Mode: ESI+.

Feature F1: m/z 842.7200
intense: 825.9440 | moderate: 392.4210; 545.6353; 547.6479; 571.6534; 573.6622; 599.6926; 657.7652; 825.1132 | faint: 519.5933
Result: Ion formula probably C53H96NO6+. Much of the strong signal is not assigned to this ion. It comes off at 68.7 min.

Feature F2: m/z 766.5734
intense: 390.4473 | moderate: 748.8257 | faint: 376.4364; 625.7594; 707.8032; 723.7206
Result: Ion formula probably C44H81NO7P+. Much of the strong signal is not assigned to this ion. It comes off at 59.1 min.

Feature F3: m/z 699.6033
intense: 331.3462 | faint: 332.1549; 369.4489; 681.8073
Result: Ion formula C47H80NaO2+; adduct and structure open. A better scan would help confirm this. Much of the strong signal is not assigned to this ion. It comes off at 73.6 min.

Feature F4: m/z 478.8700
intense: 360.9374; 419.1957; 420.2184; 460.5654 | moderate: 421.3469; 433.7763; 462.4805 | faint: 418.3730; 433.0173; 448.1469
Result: Reads as inorganic or metal-containing ion. A better scan would help confirm this. It comes off at 75.0 min.

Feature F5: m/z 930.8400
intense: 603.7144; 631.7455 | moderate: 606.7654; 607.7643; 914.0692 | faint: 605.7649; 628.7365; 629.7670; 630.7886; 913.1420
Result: Ion formula probably C59H110NO6+. The selected precursor is its M+2 isotope peak. It comes off at 72.1 min.

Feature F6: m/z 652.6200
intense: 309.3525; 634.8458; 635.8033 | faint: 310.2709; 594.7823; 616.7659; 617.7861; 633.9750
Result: Reads as inorganic or metal-containing ion. It comes off at 64.2 min.

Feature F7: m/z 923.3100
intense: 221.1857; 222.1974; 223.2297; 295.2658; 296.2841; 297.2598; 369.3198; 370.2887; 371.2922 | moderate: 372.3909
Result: Reads as siloxane background ion. A better scan would help confirm this. It comes off at 67.7 min.

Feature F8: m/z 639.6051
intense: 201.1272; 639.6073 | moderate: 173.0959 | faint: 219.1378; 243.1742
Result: Candidate ion formulas, none certain: C44H79O2+ (93% of fragment height); C39H79N2O4+ (96% of fragment height). Top candidate: [M+H]+ of C44H78O2. Assuming C44H79O2+: peaks explained: 219.1378 C14H19O2+, 201.1272 C14H17O+, 173.0959 C12H13O+. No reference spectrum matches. It comes off at 68.3 min.

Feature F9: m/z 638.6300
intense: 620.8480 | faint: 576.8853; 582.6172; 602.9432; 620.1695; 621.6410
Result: Reads as inorganic or metal-containing ion. It comes off at 65.2 min.

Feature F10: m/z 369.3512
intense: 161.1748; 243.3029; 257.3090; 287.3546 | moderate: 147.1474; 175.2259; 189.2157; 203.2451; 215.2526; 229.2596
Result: Ion formula C27H45+; adduct and structure open. A better scan would help confirm this. Much of the strong signal is not assigned to this ion. It comes off at 73.2 min.

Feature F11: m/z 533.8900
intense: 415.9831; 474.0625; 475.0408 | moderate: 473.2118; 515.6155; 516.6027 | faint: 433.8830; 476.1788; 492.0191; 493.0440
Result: Reads as inorganic or metal-containing ion. A better scan would help confirm this. It comes off at 75.0 min.

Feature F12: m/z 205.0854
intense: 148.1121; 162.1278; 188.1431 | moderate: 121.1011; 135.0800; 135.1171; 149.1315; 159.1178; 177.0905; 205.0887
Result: Ion formula probably C12H13O3+. This spectrum alone may not be enough to confirm it. It comes off at 62.6 min.

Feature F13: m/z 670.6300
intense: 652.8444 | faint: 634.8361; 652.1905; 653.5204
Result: Reads as inorganic or metal-containing ion. It comes off at 63.4 min.

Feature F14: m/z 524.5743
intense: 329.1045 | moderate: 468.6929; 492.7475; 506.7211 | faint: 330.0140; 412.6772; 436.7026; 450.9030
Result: Reads as inorganic or metal-containing ion. It comes off at 72.5 min.

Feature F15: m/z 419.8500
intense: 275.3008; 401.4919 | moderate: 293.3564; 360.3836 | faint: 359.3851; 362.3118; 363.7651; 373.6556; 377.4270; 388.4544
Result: Reads as inorganic or metal-containing ion. A better scan would help confirm this. It comes off at 75.3 min.

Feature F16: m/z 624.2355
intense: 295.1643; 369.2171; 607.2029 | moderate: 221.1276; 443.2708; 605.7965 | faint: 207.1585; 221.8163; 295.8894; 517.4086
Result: Reads as siloxane background ion. A better scan would help confirm this. It comes off at 62.3 min.

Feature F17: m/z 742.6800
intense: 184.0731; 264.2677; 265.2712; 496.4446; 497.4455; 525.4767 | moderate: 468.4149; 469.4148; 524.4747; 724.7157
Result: No confident formula. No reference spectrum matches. It comes off at 68.8 min.

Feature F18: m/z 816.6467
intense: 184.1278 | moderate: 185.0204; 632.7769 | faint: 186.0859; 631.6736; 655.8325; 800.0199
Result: Ion formula probably C46H91NO8P+. Much of the strong signal is not assigned to this ion. It comes off at 62.2 min.

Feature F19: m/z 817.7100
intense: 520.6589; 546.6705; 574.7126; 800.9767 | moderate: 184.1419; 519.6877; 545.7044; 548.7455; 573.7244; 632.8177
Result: Ion formula probably C51H94NO6+. The selected precursor is its M+1 isotope peak. It comes off at 68.3 min.

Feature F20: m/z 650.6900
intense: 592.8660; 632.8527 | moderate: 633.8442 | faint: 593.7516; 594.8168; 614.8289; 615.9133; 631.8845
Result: Reads as inorganic or metal-containing ion. It comes off at 68.5 min.

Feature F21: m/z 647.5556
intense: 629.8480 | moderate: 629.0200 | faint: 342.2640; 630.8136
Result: Reads as inorganic or metal-containing ion. It comes off at 63.8 min.

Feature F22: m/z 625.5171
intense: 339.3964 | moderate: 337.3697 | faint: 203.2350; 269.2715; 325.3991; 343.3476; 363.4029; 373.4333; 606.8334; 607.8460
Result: Ion formula C41H69O4+; adduct and structure open. A better scan would help confirm this. It comes off at 71.8 min.

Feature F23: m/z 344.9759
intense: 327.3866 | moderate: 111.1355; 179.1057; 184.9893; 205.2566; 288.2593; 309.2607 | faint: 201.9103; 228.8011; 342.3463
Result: No confident formula. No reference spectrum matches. It comes off at 56.2 min.

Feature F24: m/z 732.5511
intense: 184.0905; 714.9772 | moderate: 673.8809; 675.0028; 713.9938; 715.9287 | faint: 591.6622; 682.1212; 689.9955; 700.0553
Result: Ion formula probably C40H79NO8P+. Much of the strong signal is not assigned to this ion. It comes off at 72.0 min.

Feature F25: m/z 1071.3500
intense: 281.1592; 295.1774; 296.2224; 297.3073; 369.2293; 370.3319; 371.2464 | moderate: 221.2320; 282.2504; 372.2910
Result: Reads as siloxane background ion. A better scan would help confirm this. It comes off at 69.1 min.

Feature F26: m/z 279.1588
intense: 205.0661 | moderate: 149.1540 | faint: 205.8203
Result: Ion formula probably C16H23O4+. Much of the strong signal is not assigned to this ion. It comes off at 67.2 min.

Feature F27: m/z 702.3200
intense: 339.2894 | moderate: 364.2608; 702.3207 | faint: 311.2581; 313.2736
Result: Candidate ion formulas, none certain: C31H54NNaO13P+ (100% of fragment height); C47H44NO5+ (100% of fragment height). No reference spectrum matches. It comes off at 60.2 min.

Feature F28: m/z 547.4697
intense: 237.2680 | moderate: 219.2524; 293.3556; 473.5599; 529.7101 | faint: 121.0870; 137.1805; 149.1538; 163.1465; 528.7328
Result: Ion formula C35H63O4+; adduct and structure open. A better scan would help confirm this. It comes off at 65.0 min.

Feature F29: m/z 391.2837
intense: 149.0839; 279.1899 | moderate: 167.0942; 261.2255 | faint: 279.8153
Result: Ion formula probably C24H39O4+. Much of the strong signal is not assigned to this ion. It comes off at 65.8 min.

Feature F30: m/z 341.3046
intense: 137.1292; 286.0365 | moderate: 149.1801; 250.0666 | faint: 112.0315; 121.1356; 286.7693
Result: Ion formula C21H41O3+; adduct and structure open. A better scan would help confirm this. Much of the strong signal is not assigned to this ion. It comes off at 63.7 min.

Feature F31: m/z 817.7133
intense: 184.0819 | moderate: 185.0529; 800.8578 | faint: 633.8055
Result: Ion formula probably C47H98N2O6P+. It comes off at 65.3 min.

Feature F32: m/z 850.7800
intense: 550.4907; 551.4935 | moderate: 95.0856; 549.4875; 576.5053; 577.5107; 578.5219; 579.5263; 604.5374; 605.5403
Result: Low-mass fragments fit 95.0856 C7H11+. No confident formula. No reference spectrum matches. It comes off at 70.6 min.

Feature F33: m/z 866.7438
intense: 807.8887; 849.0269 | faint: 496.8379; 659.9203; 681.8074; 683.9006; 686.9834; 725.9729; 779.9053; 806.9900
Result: Ion formula probably C52H100NO8+. Another ion of the same compound would help confirm this. Much of the strong signal is not assigned to this ion. It comes off at 65.5 min.

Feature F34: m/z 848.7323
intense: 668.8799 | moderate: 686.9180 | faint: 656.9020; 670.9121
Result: Ion formula C52H98NO7+; adduct and structure open. A better scan would help confirm this. Much of the strong signal is not assigned to this ion. It comes off at 65.6 min.

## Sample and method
Organism: Homo sapiens
Mass spectrometer: LTQ Orbitrap Velos
Study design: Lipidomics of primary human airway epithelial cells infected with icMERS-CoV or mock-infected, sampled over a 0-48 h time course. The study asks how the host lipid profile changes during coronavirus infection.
Sample: method: lipidomics LC-MS/MS positive mode, HSS T3 column, LTQ Orbitrap Velos; treatment: icMERS-CoV infection; material: primary human airway epithelial cells; time: 0 h
Title: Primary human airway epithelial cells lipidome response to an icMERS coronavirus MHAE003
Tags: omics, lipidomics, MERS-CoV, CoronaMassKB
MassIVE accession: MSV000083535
